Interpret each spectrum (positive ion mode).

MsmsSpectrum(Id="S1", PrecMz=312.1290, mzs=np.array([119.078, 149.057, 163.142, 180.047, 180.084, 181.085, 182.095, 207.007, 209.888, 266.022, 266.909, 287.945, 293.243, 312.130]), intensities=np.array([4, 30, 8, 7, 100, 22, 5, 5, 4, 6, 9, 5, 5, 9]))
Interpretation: [M+H]+ of C12H17N5O5; a weak lead is N2,N2-Dimethylguanosine, CN(C)c1nc2c(ncn2C2OC(CO)C(O)C2O)c(=O)[nH]1 or something close to it. (p = 0.54). It comes off at 72 s.
Candidates for C12H17N5O5 [M+H]+, with the chance of each: N2,N2-Dimethylguanosine, CN(C)c1nc2c(ncn2C2OC(CO)C(O)C2O)c(=O)[nH]1, p=0.47; something else, p=0.53

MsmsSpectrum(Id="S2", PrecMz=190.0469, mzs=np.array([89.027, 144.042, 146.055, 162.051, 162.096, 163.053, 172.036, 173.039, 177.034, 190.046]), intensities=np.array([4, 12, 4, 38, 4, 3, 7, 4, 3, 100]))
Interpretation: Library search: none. Candidate ion formulas, none certain: C8H9NNaO3+, score 0.15. Mass differences fit H2O to 172.036, CO to 162.051, CH2O2 to 144.042. It comes off at 119 s.

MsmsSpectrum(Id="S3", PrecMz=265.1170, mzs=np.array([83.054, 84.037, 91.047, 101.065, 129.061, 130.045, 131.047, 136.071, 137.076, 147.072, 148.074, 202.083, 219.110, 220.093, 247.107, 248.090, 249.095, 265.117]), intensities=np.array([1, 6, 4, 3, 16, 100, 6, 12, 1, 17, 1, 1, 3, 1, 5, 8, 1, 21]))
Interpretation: [M+H]+ of C13H16N2O4: Phenylacetylglutamine, NC(=O)CCC(NC(=O)Cc1ccccc1)C(=O)O. Some main peaks are unassigned, so the spectrum may be mixed. It comes off at 132 s.

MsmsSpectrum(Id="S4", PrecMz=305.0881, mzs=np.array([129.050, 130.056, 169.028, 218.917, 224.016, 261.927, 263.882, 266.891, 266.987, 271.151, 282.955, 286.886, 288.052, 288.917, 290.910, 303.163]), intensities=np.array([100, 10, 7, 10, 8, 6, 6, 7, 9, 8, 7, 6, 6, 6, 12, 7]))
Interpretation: Ion formula C12H17O9+; adduct and structure open. This scan alone may not settle the call. Some main peaks are unassigned, so the spectrum may be mixed. It comes off at 65 s.

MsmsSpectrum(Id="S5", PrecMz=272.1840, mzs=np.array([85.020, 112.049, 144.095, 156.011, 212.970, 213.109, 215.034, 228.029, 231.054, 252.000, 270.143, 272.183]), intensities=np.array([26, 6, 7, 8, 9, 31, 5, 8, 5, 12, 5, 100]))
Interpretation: Ion formula C14H26NO4+; adduct and structure open. This scan alone may not settle the call. It comes off at 155 s.

MsmsSpectrum(Id="S6", PrecMz=312.1286, mzs=np.array([149.056, 180.042, 180.085, 181.086, 214.071, 250.970, 258.936, 260.124, 268.064, 302.944, 306.899, 310.129, 310.173, 312.128]), intensities=np.array([14, 2, 100, 11, 4, 2, 2, 2, 2, 2, 2, 2, 2, 5]), ann=["C4H9N2O4+", "", "C6H14NO5+", "", "", "", "", "", "", "", "", "", "", "C12H18N5O5+ (precursor)"])
Interpretation: [M+H]+ of C12H17N5O5; a weak lead is N2,N2-Dimethylguanosine, CN(C)c1nc2c(ncn2C2OC(CO)C(O)C2O)c(=O)[nH]1 or something close to it. (p = 0.55). It comes off at 73 s.
Candidates for C12H17N5O5 [M+H]+, with the chance of each: N2,N2-Dimethylguanosine, CN(C)c1nc2c(ncn2C2OC(CO)C(O)C2O)c(=O)[nH]1, p=0.48; something else, p=0.52

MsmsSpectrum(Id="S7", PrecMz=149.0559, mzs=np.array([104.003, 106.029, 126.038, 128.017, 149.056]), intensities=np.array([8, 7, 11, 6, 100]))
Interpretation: Ion formula probably C7H10NaO2+. This scan alone may not settle the call. It comes off at 61 s.

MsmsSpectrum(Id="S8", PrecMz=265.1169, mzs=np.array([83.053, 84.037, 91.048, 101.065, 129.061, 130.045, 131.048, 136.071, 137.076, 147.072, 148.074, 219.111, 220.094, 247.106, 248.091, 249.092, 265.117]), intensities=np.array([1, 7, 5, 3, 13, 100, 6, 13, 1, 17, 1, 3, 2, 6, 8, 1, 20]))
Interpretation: [M+H]+ of C13H16N2O4: Phenylacetylglutamine, NC(=O)CCC(NC(=O)Cc1ccccc1)C(=O)O. Some main peaks are unassigned, so the spectrum may be mixed. It comes off at 131 s.

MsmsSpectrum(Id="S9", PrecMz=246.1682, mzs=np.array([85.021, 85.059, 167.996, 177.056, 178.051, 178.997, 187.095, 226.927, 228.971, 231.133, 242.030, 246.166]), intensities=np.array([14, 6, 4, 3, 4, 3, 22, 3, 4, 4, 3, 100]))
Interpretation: Ion formula C12H24NO4+; adduct and structure open. This scan alone may not settle the call. It comes off at 128 s.

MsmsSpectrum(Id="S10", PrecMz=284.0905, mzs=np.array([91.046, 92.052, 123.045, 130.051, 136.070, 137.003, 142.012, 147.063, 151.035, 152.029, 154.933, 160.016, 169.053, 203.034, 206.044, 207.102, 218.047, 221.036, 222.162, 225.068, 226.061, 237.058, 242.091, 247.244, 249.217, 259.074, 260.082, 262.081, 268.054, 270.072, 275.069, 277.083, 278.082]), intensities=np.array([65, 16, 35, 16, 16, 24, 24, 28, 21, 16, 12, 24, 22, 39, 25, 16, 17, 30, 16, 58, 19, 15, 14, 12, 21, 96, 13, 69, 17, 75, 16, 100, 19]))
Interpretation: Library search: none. No formula scored well. Mass differences fit C6H6 to 206.044. By mass alone: 142.012 C5H4NO4+. It comes off at 132 s.

MsmsSpectrum(Id="S11", PrecMz=313.0828, mzs=np.array([130.045, 140.012, 149.055, 150.062, 161.006, 162.016, 164.958, 166.023, 180.006, 182.023, 184.036, 195.020, 208.039, 209.019, 209.049, 211.046, 225.066, 229.065, 240.138, 245.082, 245.938, 254.960, 261.105, 265.946, 269.057, 270.056, 271.073, 272.073, 274.044, 287.983, 290.947, 296.067, 298.199, 303.076, 311.243, 313.080]), intensities=np.array([6, 11, 100, 9, 4, 4, 4, 14, 12, 13, 10, 6, 37, 8, 10, 6, 12, 4, 5, 6, 5, 6, 6, 5, 8, 6, 9, 5, 7, 5, 5, 8, 5, 6, 6, 26]), ann=["", "", "C4H9N2O4+", "", "C9H5OS+", "", "C2HN2O5S+", "", "", "", "", "", "", "C8H5N2O5+", "C7H13O5S+", "", "", "C9H13N2O3S+ (C4H4O2 lost)", "", "C11H17O4S+ (C2N2O lost)", "", "", "", "", "C11H13N2O4S+ (C2H4O lost)", "", "C11H15N2O4S+ (C2H2O lost)", "", "", "", "", "", "", "", "", "C13H17N2O5S+ (precursor)"])
Interpretation: [M+H]+ of C13H16N2O5S; best candidate, uncertain: Acetaminophen mercapturate, CC(=O)Nc1ccc(O)c(SCC(NC(C)=O)C(=O)O)c1. This scan alone may not settle the call. (p = 0.65). It comes off at 129 s.
Candidates for C13H16N2O5S [M+H]+, with the chance of each: Acetaminophen mercapturate, CC(=O)Nc1ccc(O)c(SCC(NC(C)=O)C(=O)O)c1, p=0.65; something else, p=0.35

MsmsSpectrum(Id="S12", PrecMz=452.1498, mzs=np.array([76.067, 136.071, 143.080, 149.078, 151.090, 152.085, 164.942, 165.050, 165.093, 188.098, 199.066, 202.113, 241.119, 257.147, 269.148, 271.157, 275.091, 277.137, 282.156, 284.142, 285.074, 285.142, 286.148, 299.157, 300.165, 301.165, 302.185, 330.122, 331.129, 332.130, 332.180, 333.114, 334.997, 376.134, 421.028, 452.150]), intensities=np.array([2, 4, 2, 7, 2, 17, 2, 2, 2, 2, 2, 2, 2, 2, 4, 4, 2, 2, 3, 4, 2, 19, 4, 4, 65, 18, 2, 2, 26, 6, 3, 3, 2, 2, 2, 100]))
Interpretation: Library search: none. Candidate ion formulas, none certain: C20H26N3O7S+, score 0.08. It comes off at 143 s.

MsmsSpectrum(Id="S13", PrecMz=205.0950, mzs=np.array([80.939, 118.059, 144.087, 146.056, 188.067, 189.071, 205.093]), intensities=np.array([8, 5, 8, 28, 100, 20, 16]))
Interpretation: Ion formula C11H13N2O2+; adduct and structure open. This scan alone may not settle the call. It comes off at 83 s.

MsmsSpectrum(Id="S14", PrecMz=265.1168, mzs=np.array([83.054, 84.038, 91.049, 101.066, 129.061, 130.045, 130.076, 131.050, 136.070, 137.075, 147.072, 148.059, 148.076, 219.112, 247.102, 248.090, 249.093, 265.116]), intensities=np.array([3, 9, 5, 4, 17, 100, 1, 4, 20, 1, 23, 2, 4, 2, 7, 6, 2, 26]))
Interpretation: [M+H]+ of C13H16N2O4: Phenylacetylglutamine, NC(=O)CCC(NC(=O)Cc1ccccc1)C(=O)O. Some main peaks are unassigned, so the spectrum may be mixed. It comes off at 130 s.

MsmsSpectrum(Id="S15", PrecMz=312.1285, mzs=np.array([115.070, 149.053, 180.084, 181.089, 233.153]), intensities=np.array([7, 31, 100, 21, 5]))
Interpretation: [M+H]+ of C12H17N5O5; a weak lead is N2,N2-Dimethylguanosine, CN(C)c1nc2c(ncn2C2OC(CO)C(O)C2O)c(=O)[nH]1 or something close to it. (p = 0.56). It comes off at 74 s.
Candidates for C12H17N5O5 [M+H]+, with the chance of each: N2,N2-Dimethylguanosine, CN(C)c1nc2c(ncn2C2OC(CO)C(O)C2O)c(=O)[nH]1, p=0.48; something else, p=0.52

MsmsSpectrum(Id="S16", PrecMz=205.0945, mzs=np.array([132.066, 144.076, 146.058, 159.090, 170.066, 187.084, 188.069, 189.071, 205.093]), intensities=np.array([3, 4, 12, 7, 5, 2, 100, 10, 12]), ann=["", "", "", "C10H11N2+ tryptophan immonium", "", "", "C11H10NO2+ (NH3 lost)", "", ""])
Interpretation: [M+H]+ of C11H12N2O2, probably Tryptophan, NC(Cc1c[nH]c2ccccc12)C(=O)O. Likely class: Indoles and derivatives. (p = 0.78). It comes off at 82 s.
Candidates for C11H12N2O2 [M+H]+, with the chance of each: Tryptophan, NC(Cc1c[nH]c2ccccc12)C(=O)O, p=0.78; something else, p=0.22

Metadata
Species: Homo sapiens
MS platform: maXis
Clinical group: healthy
Material: urine
Data set: DrugMetabolism
Accession: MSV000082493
